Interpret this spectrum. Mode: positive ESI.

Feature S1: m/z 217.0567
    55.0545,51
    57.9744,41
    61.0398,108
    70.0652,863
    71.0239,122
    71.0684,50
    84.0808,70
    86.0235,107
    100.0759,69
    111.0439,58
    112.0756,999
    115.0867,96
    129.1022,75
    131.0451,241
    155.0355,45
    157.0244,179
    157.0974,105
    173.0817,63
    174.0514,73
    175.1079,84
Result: Small ions: 111.0439 C6H7O2+, 86.0235 C3H4NO2+, 71.0239 C2H3N2O+, 70.0652 C4H8N+, 55.0545 C4H7+. Formula: undetermined. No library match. It comes off at 67 s.

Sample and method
Source: Mus musculus
MS platform: Q Exactive
Preparation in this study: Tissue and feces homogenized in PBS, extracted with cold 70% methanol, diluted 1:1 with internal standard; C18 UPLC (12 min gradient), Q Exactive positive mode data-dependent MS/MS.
Material: liver
Extract: 70% methanol
Project: BAAT knockout mouse metabolome
Keywords: Mouse, bile acid, BAAT
